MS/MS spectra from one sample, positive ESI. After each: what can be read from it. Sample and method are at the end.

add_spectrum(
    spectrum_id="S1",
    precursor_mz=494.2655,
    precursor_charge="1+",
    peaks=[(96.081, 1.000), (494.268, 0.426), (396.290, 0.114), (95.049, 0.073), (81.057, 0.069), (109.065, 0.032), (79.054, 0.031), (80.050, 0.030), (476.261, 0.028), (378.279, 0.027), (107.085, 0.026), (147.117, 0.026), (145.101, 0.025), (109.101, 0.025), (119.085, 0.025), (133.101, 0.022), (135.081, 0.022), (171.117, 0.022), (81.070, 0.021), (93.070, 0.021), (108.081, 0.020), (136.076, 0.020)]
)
Neutral losses: H3PO4 to 396.290. Small ions: 96.081 C6H10N+, 95.049 C6H7O+. Candidate ion formulas, none certain: C28H36N3O5+ (score 0.47, explains 89%). Retention 7.8 min.

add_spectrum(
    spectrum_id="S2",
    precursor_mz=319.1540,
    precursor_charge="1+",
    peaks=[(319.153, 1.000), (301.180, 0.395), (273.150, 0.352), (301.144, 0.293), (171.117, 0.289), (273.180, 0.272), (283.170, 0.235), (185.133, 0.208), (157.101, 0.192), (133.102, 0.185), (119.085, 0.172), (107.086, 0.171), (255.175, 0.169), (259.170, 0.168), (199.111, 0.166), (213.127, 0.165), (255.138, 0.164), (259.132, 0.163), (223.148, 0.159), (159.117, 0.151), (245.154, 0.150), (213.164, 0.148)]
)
Ion formula C18H23O5+; adduct and structure open. Estimated probability 1.00. Retention 7.9 min.
Annotated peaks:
319.153 = C18H23O5+ precursor
301.144 = C18H21O4+ (loss of H2O)
259.132 = C16H19O3+ (loss of C2H4O2)
255.138 = C17H19O2+ (loss of CH2O2 + H2O)
245.154 = C16H21O2+ (loss of C2H2O3)
223.148 = C17H19+ (loss of CH4O5)
213.164 = C16H21+ (loss of C2H2O5)
213.127 = C15H17O+ (loss of C3H6O4)
199.111 = C14H15O+ (loss of C4H8O4)
185.133 = C14H17+ (loss of C4H6O5)
171.117 = C13H15+ (loss of C5H8O5)
159.117 = C12H15+ (loss of C6H8O5)
157.101 = C12H13+ (loss of C6H10O5)
133.102 = C10H13+ (loss of C8H10O5)
119.085 = C9H11+
107.086 = C8H11+

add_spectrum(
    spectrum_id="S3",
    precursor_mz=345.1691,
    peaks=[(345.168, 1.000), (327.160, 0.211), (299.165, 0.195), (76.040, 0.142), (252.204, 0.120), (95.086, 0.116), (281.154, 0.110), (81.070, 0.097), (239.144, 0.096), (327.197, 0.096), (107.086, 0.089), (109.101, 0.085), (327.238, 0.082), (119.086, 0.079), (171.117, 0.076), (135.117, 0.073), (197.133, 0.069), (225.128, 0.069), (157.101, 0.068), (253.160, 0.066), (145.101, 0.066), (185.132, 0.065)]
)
Ion formula C20H25O5+; adduct and structure open. This scan alone may not settle the call. Estimated probability 0.96. Retention 7.9 min.
Annotated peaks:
345.168 = C20H25O5+ precursor
327.160 = C20H23O4+ (loss of H2O)
299.165 = C19H23O3+ (loss of CH2O2)
281.154 = C19H21O2+ (loss of CH2O2 + H2O)
253.160 = C18H21O+ (loss of C2H4O4)
239.144 = C17H19O+ (loss of C3H6O4)
225.128 = C16H17O+ (loss of C4H8O4)
197.133 = C15H17+ (loss of C5H8O5)
185.132 = C14H17+ (loss of C6H8O5)
171.117 = C13H15+ (loss of C7H10O5)
157.101 = C12H13+ (loss of C8H12O5)
145.101 = C11H13+
135.117 = C10H15+
119.086 = C9H11+
109.101 = C8H13+
107.086 = C8H11+
95.086 = C7H11+
81.070 = C6H9+

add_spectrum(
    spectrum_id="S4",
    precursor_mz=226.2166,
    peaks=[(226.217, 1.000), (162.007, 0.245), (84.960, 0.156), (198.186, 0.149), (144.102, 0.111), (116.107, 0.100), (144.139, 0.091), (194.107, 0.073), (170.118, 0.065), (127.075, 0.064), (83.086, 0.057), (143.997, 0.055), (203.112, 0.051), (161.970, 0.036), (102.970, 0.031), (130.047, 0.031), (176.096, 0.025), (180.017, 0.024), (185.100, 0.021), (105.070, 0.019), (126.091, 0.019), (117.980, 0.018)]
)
Best ion formula, uncertain: C14H28NO+. The call may need more than this one scan. Retention 8.4 min.

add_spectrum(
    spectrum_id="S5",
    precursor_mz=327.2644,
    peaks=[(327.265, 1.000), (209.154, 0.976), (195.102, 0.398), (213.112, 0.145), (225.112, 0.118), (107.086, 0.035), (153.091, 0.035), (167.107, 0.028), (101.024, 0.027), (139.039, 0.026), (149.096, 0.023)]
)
Best ion formula, uncertain: C18H35N2O3+. This ion alone may not settle the call. Estimated probability 0.60. Retention 8.2 min.
Annotated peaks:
327.265 = C18H35N2O3+ precursor
209.154 = C13H21O2+ (loss of C5H14N2O)

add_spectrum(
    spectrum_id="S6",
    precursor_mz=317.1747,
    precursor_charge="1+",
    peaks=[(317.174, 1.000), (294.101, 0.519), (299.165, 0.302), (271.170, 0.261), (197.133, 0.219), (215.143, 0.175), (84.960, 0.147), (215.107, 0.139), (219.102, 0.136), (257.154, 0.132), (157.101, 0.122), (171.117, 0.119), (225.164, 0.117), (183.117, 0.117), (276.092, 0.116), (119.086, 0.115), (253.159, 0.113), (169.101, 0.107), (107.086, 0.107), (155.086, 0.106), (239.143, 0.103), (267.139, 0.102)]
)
Ion formula C19H25O4+; adduct and structure open. Estimated probability 1.00. Retention 7.8 min.
Annotated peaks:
317.174 = C19H25O4+ precursor
299.165 = C19H23O3+ (loss of H2O)
271.170 = C18H23O2+ (loss of CH2O2)
267.139 = C18H19O2+ (loss of CH6O2)
257.154 = C17H21O2+ (loss of C2H4O2)
253.159 = C18H21O+ (loss of CH2O2 + H2O)
239.143 = C17H19O+ (loss of C2H6O3)
225.164 = C17H21+ (loss of C2H4O4)
219.102 = C13H15O3+ (loss of C6H10O)
215.143 = C15H19O+ (loss of C4H6O3)
215.107 = C14H15O2+ (loss of C5H10O2)
197.133 = C15H17+ (loss of C4H8O4)
183.117 = C14H15+ (loss of C5H10O4)
171.117 = C13H15+ (loss of C6H10O4)
169.101 = C13H13+ (loss of C6H12O4)
157.101 = C12H13+ (loss of C7H12O4)
155.086 = C12H11+ (loss of C7H14O4)
119.086 = C9H11+ (loss of C10H14O4)
107.086 = C8H11+

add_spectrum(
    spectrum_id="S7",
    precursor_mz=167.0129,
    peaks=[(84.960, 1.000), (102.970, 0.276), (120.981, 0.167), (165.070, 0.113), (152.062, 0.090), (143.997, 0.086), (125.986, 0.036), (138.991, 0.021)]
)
Reads as inorganic or metal-containing ion. Estimated probability 0.80. Retention 8.4 min.

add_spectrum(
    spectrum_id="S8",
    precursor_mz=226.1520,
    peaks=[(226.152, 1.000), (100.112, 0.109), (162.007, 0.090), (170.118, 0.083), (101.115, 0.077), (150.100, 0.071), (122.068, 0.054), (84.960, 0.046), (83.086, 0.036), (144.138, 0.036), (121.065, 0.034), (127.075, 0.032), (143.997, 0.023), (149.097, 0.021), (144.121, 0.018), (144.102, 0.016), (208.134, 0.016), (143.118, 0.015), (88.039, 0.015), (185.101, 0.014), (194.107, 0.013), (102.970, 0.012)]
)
Ion formula C13H21O3+; adduct and structure open. What was isolated is the M+1 isotope of that ion. Retention 8.5 min.

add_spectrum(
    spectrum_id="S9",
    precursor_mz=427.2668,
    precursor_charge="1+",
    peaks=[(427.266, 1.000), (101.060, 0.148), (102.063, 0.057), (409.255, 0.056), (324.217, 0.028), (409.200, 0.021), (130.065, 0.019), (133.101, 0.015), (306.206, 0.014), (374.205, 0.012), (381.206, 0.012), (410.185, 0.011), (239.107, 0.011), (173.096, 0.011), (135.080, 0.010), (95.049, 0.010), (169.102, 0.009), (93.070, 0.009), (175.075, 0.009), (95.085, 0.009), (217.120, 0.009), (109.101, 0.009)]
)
Best ion formula, uncertain: C21H40NaO7+. This ion alone may not settle the call. Retention 8.0 min.

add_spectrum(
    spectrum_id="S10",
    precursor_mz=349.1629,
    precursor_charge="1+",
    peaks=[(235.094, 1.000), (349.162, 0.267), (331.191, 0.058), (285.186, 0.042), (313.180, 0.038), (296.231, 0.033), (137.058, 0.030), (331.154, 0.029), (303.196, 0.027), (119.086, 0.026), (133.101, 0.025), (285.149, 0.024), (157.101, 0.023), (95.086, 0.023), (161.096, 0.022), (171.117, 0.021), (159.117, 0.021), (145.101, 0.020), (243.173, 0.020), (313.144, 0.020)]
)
Best ion formula, uncertain: C17H26NaO6+. Estimated probability 0.53. Retention 8.2 min.
Annotated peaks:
349.162 = C17H26NaO6+ precursor
235.094 = C11H16NaO4+ (loss of C6H10O2)

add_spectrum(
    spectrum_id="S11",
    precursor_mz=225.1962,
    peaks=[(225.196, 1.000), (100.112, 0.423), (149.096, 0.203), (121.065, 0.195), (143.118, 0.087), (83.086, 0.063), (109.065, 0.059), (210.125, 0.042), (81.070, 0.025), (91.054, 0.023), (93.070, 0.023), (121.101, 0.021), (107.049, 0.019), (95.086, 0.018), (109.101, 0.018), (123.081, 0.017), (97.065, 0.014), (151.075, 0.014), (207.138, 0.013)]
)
[M+H]+ of C13H24N2O; probably Dicyclohexylurea, O=C(NC1CCCCC1)NC1CCCCC1 or a near isomer. Estimated probability 0.78. Retention 8.5 min.
Possible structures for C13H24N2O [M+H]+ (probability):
Dicyclohexylurea, O=C(NC1CCCCC1)NC1CCCCC1: 0.50
none of these: 0.50
Annotated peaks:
225.196 = C13H25N2O+ precursor
143.118 = C7H15N2O+ (loss of C6H10)
123.081 = C8H11O+ (loss of C5H14N2)
121.101 = C9H13+ (loss of C4H12N2O)
121.065 = C8H9O+ (loss of C5H16N2)
109.101 = C8H13+ (loss of C5H12N2O)
109.065 = C7H9O+ (loss of C6H16N2)
107.049 = C7H7O+ (loss of C6H18N2)
100.112 = C6H14N+ (loss of C7H11NO)
95.086 = C7H11+ (loss of C6H14N2O)
93.070 = C7H9+ (loss of C6H16N2O)
91.054 = C7H7+ (loss of C6H18N2O)
83.086 = C6H11+ (loss of C7H14N2O)
81.070 = C6H9+ (loss of C7H16N2O)

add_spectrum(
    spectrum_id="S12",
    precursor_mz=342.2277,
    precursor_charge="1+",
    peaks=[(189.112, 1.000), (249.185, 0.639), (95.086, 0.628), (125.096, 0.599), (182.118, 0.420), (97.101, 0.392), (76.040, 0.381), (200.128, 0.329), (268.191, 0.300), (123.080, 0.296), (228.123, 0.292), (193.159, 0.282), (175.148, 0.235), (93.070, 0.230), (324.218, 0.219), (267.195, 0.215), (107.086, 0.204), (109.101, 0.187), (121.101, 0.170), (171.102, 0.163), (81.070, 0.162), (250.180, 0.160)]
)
Tentatively the lipid FA 16:2;O2 amide of glycine (C18H31NO5, [M+H]+). Estimated probability 0.55. Retention 8.3 min.
Annotated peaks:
324.218 = C18H30NO4+ (loss of H2O)
268.191 = C15H26NO3+ (loss of C3H6O2)
267.195 = C16H27O3+ (loss of C2H5NO2)
250.180 = C15H24NO2+ (loss of C3H8O3)
249.185 = C16H25O2+ (loss of C2H7NO3)
228.123 = C11H18NO4+ (loss of C7H14O)
200.128 = C10H18NO3+ (loss of C8H14O2)
193.159 = C13H21O+ (loss of C5H11NO4)
189.112 = C9H17O4+ (loss of C9H15NO)
182.118 = C10H16NO2+ (loss of C8H16O3)
175.148 = C13H19+ (loss of C5H13NO5)
171.102 = C9H15O3+ (loss of C9H17NO2)
125.096 = C8H13O+
123.080 = C8H11O+
121.101 = C9H13+
109.101 = C8H13+
107.086 = C8H11+
97.101 = C7H13+
95.086 = C7H11+
93.070 = C7H9+
81.070 = C6H9+
76.040 = C2H6NO2+

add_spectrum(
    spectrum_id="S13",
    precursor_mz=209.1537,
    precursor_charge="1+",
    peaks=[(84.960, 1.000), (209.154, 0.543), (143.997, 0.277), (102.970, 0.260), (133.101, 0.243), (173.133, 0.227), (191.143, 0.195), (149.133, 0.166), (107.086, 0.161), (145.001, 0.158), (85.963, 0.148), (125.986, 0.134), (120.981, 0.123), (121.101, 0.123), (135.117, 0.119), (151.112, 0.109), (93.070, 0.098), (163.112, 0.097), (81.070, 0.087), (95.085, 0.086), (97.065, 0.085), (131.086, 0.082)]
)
C13H21O2+; most likely C13H20O2 as [M+H]+. No structure assigned. Much of the strong signal is not assigned to this ion. Retention 8.2 min.

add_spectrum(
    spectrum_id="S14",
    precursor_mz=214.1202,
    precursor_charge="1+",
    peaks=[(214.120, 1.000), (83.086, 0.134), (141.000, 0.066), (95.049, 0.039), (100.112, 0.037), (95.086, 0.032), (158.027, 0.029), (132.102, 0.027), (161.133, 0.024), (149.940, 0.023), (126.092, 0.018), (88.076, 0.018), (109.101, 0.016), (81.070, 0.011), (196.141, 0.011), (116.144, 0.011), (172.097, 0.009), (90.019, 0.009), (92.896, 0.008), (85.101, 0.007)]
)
Likely DEET, CCN(CC)C(=O)c1cccc(C)c1 (C12H17NO, [M+Na]+). Class: Benzene and substituted derivatives. This ion alone may not settle the call. Estimated probability 0.83. Retention 7.8 min.
Annotated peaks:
214.120 = C12H17NNaO+ precursor
161.133 = C12H17+ (loss of NNaO)
126.092 = C7H12NO+ (loss of C5H5Na)
109.101 = C8H13+ (loss of C4H4NNaO)
100.112 = C6H14N+ (loss of C6H3NaO)
95.086 = C7H11+ (loss of C5H6NNaO)
95.049 = C6H7O+ (loss of C6H10NNa)
88.076 = C4H10NO+ (loss of C8H7Na)
85.101 = C6H13+ (loss of C6H4NNaO)
83.086 = C6H11+ (loss of C6H6NNaO)
81.070 = C6H9+ (loss of C6H8NNaO)

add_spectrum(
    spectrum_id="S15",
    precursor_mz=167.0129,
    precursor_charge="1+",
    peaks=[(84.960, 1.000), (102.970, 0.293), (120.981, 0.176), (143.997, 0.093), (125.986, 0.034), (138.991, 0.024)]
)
Reads as inorganic or metal-containing ion. Estimated probability 0.80. Retention 8.0 min.

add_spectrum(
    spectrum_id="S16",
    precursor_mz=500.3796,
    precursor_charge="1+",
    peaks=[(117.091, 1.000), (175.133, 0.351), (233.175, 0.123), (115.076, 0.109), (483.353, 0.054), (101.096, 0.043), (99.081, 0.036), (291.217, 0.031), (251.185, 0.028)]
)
Likely PPG (8), CC(O)COC(C)COC(C)COC(C)COC(C)COC(C)COC(C)COC(C)CO (C24H50O9, [M+NH4]+). Estimated probability 0.77. Retention 7.8 min.
Possible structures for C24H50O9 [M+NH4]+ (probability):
PPG (8), CC(O)COC(C)COC(C)COC(C)COC(C)COC(C)COC(C)COC(C)CO: 0.77
OCCCOCCCOCCCOCCCOCCCOCCCOCCCOCCCO: 0.05
CC(O)COC(C)COC(C)COC(C)COCC(C)OCC(C)OCC(C)OCC(C)O: 0.04
none of these: 0.14
Annotated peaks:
483.353 = C24H51O9+ (loss of NH3)
233.175 = C12H25O4+
175.133 = C9H19O3+
117.091 = C6H13O2+
115.076 = C6H11O2+
101.096 = C6H13O+

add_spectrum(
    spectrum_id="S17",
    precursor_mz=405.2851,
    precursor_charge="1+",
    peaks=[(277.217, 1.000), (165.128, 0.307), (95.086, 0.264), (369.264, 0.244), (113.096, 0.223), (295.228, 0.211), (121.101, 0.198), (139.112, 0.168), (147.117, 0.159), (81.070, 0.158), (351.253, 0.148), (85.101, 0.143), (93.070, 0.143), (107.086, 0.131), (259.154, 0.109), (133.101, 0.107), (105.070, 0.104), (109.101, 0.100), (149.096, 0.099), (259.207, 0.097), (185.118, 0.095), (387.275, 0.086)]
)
Tentatively the lipid MG 18:1;O3 (C21H40O7, [M+H]+). Estimated probability 0.53. Retention 8.4 min.
Annotated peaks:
387.275 = C21H39O6+ (loss of H2O)
369.264 = C21H37O5+ (loss of 2 H2O)
351.253 = C21H35O4+ (loss of 3 H2O)
277.217 = C18H29O2+ (loss of C3H12O5)
259.207 = C18H27O+ (loss of C3H14O6)
259.154 = C13H23O5+ (loss of C8H18O2)
185.118 = C10H17O3+
165.128 = C11H17O+
149.096 = C10H13O+
147.117 = C11H15+
139.112 = C9H15O+
133.101 = C10H13+
121.101 = C9H13+
113.096 = C7H13O+
109.101 = C8H13+
107.086 = C8H11+
105.070 = C8H9+
95.086 = C7H11+
93.070 = C7H9+
85.101 = C6H13+
81.070 = C6H9+

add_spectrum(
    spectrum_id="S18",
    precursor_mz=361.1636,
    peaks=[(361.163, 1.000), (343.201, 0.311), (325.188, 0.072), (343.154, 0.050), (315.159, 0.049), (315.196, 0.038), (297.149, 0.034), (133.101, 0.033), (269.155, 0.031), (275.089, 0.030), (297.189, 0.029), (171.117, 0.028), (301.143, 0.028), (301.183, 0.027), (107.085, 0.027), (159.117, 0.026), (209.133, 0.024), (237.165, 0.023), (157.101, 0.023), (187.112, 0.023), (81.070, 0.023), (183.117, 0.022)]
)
Neutral losses: H2O to 343.154, CH2O2 to 315.159, CH2O2 + H2O to 297.149. Small ions: 171.117 C13H15+, 159.117 C12H15+, 157.101 C12H13+, 133.101 C10H13+, 107.085 C8H11+, 81.070 C6H9+. Retention 8.0 min.

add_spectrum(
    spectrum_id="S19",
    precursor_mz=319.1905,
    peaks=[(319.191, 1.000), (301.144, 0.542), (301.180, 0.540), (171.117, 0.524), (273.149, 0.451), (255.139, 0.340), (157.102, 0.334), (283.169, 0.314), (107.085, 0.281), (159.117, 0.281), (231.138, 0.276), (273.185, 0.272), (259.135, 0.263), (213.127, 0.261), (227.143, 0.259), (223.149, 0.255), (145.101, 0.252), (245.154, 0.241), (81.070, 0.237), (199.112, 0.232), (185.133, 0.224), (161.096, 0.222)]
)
Ion formula C19H27O4+; adduct and structure open. Estimated probability 1.00. Retention 7.9 min.
Annotated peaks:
319.191 = C19H27O4+ precursor
301.180 = C19H25O3+ (loss of H2O)
283.169 = C19H23O2+ (loss of 2 H2O)
273.185 = C18H25O2+ (loss of CH2O2)
273.149 = C17H21O3+ (loss of C2H6O)
255.139 = C17H19O2+ (loss of C2H8O2)
245.154 = C16H21O2+ (loss of C3H6O2)
231.138 = C15H19O2+ (loss of C4H8O2)
227.143 = C16H19O+ (loss of C3H8O3)
223.149 = C17H19+ (loss of C2H8O4)
213.127 = C15H17O+ (loss of C4H10O3)
199.112 = C14H15O+ (loss of C5H12O3)
185.133 = C14H17+ (loss of C5H10O4)
171.117 = C13H15+ (loss of C6H12O4)
161.096 = C11H13O+ (loss of C8H14O3)
159.117 = C12H15+ (loss of C7H12O4)
157.102 = C12H13+ (loss of C7H14O4)
145.101 = C11H13+ (loss of C8H14O4)
107.085 = C8H11+
81.070 = C6H9+

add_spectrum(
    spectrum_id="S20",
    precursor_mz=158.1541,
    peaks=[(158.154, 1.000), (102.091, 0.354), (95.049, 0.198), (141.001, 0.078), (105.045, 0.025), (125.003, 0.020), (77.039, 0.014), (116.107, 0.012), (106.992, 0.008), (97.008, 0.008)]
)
C9H20NO+; most likely C9H19NO as [M+H]+. No structure assigned. Estimated probability 0.70. Retention 8.4 min.
Annotated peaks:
158.154 = C9H20NO+ precursor
102.091 = C5H12NO+ (loss of C4H8)

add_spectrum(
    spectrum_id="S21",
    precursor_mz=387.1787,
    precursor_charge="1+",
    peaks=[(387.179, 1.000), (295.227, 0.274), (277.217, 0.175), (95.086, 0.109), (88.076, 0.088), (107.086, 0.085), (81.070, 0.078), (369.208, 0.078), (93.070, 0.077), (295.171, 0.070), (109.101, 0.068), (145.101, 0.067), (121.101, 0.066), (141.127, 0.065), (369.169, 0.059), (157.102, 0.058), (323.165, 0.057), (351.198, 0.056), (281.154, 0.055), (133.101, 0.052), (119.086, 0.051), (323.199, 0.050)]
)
C20H28NaO6+; most likely C20H28O6 as [M+Na]+. No structure assigned. Estimated probability 0.78. Retention 8.0 min.
Annotated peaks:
387.179 = C20H28NaO6+ precursor
281.154 = C19H21O2+ (loss of CH7NaO4)
157.102 = C12H13+
145.101 = C11H13+
141.127 = C9H17O+
133.101 = C10H13+
121.101 = C9H13+
119.086 = C9H11+
109.101 = C8H13+
107.086 = C8H11+
95.086 = C7H11+
93.070 = C7H9+
81.070 = C6H9+

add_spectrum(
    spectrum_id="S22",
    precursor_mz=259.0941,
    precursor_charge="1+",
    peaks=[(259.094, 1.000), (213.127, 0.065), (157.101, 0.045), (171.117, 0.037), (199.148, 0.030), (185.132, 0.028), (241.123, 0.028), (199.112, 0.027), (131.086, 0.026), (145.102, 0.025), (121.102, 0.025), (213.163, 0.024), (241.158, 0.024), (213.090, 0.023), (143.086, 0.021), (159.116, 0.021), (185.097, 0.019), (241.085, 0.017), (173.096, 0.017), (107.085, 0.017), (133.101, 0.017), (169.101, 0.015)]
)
C13H16NaO4+; most likely C13H16O4 as [M+Na]+. No structure assigned. Estimated probability 0.77. Retention 7.8 min.
Annotated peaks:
259.094 = C13H16NaO4+ precursor
185.097 = C13H13O+ (loss of H3NaO3)
173.096 = C12H13O+ (loss of CH3NaO3)
157.101 = C12H13+ (loss of CH3NaO4)
145.102 = C11H13+ (loss of C2H3NaO4)
143.086 = C11H11+ (loss of C2H5NaO4)
133.101 = C10H13+ (loss of C3H3NaO4)
131.086 = C10H11+ (loss of C3H5NaO4)
121.102 = C9H13+ (loss of C4H3NaO4)
107.085 = C8H11+ (loss of C5H5NaO4)

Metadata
Source given for the study: environmental samples
Acquired on: Q Exactive
Study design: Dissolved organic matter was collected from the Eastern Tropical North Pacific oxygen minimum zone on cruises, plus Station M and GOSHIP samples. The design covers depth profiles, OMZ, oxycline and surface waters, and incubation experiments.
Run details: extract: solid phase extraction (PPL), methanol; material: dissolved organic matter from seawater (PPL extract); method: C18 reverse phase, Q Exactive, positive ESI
Dataset: Lab ETNP 2017 and 2018
Tags: DOM, marine metabolomes
MassIVE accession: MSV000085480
